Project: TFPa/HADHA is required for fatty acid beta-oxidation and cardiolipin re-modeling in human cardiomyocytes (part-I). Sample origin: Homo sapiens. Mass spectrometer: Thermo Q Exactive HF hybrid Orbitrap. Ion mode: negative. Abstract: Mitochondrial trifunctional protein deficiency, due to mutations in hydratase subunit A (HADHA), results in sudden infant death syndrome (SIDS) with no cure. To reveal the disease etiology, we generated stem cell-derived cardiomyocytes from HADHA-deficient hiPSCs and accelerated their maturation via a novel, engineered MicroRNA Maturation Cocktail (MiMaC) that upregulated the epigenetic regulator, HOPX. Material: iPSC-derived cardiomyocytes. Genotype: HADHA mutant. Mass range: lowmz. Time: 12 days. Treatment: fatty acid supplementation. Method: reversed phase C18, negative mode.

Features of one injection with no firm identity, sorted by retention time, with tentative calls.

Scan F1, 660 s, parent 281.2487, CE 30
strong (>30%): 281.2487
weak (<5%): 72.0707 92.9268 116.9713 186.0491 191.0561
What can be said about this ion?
Tentative composition C18H33O2-.

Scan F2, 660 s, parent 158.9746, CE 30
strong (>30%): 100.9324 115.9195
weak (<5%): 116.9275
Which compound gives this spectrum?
Likely inorganic or metal-containing ion.

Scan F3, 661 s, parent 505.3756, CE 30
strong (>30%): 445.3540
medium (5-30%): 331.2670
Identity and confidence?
Losses from the precursor: C2H4O2 to 445.3540. Composition C27H53O8-; not identified further. This scan alone may not settle the call.

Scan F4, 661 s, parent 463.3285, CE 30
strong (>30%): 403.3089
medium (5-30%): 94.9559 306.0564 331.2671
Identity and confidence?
Tentative composition C24H47O8-. This scan alone may not settle the call.

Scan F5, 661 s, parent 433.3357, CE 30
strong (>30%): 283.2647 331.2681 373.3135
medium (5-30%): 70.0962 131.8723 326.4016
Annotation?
Losses from the precursor: C2H4O2 to 373.3135. Tentative formulas, best first: C24H49O4S- 0.08. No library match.

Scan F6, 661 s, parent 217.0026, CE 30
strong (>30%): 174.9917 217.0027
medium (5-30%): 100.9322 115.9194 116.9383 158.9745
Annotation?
Likely inorganic or metal-containing ion.

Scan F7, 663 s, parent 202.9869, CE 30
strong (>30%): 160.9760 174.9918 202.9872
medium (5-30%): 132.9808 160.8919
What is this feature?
Losses from the precursor: CO to 174.9918, C2H2O to 160.9760. Tentative formulas, best first: C6H4ClN2O4- 0.29. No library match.

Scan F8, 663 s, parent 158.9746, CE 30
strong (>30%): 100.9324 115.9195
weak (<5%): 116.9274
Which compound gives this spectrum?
Likely inorganic or metal-containing ion.

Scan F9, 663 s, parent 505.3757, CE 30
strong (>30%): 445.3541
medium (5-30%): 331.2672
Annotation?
Losses from the precursor: C2H4O2 to 445.3541. Tentative composition C27H53O8-.

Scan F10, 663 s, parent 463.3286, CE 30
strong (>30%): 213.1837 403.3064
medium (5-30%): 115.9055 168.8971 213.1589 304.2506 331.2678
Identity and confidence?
Losses from the precursor: C2H4O2 to 403.3064. Composition C24H47O8-; not identified further. This scan alone may not settle the call.
Structure candidates for C22H44O6 [M+CH3COO]-, most likely first: 2-hexadecoxy-6-(hydroxymethyl)oxane-3,4,5-triol, CCCCCCCCCCCCCCCCOC1OC(CO)C(O)C(O)C1O 0.18; none of these 0.82

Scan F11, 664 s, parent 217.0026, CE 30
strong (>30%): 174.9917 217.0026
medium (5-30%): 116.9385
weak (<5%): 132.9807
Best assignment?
Likely inorganic or metal-containing ion. This scan alone may not settle the call.

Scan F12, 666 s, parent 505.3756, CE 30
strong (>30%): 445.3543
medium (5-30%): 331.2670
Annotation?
Losses from the precursor: C2H4O2 to 445.3543. Tentative composition C27H53O8-.

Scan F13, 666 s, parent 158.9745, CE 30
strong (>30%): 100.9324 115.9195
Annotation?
Likely inorganic or metal-containing ion.

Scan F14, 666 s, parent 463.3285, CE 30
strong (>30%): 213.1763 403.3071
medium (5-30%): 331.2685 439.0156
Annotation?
Losses from the precursor: C2H4O2 to 403.3071. Composition C24H47O8-; not identified further. This scan alone may not settle the call.
Structure candidates for C22H44O6 [M+CH3COO]-, most likely first: 2-hexadecoxy-6-(hydroxymethyl)oxane-3,4,5-triol, CCCCCCCCCCCCCCCCOC1OC(CO)C(O)C(O)C1O 0.18; none of these 0.82

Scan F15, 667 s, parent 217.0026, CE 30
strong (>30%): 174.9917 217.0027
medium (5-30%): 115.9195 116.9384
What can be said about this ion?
Likely inorganic or metal-containing ion. This scan alone may not settle the call.

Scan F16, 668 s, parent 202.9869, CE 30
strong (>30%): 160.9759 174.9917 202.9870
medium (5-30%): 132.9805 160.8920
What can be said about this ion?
Losses from the precursor: CO to 174.9917, C2H2O to 160.9759. Tentative formulas, best first: C5H4N2O5P- 0.61. Assuming C5H4N2O5P-: fragments: 174.9917 C4H4N2O4P-, 160.9759 C3H2N2O4P-, 132.9805 C2H2N2O3P-. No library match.

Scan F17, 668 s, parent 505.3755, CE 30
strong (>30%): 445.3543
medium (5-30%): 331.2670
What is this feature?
Losses from the precursor: C2H4O2 to 445.3543. Tentative composition C27H53O8-.

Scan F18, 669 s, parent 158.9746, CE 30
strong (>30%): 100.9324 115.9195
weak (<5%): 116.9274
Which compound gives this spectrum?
Likely inorganic or metal-containing ion.

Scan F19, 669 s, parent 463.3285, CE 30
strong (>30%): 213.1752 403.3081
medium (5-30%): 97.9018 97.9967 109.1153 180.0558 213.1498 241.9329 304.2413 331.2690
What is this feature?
Tentative composition C24H47O8-. This scan alone may not settle the call.

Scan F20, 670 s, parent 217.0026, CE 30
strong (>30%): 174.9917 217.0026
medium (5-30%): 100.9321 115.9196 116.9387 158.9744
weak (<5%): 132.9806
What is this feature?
Likely inorganic or metal-containing ion.

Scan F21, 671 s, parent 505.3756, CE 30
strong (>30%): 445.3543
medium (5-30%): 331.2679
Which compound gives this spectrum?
Losses from the precursor: C2H4O2 to 445.3543. Composition C27H53O8-; not identified further. This scan alone may not settle the call.

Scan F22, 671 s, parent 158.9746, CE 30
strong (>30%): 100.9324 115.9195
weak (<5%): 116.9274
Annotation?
Likely inorganic or metal-containing ion.

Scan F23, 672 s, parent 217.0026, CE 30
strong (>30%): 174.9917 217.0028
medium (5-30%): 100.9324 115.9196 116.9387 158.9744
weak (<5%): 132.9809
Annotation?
Likely inorganic or metal-containing ion.

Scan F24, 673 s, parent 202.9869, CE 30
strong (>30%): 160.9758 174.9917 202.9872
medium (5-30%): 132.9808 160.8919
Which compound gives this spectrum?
Losses from the precursor: CO to 174.9917, C2H2O to 160.9758. Tentative formulas, best first: C5H4N2O5P- 0.38. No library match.

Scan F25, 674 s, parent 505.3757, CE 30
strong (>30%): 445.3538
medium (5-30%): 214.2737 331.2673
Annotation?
Losses from the precursor: C2H4O2 to 445.3538. Tentative composition C27H53O8-.
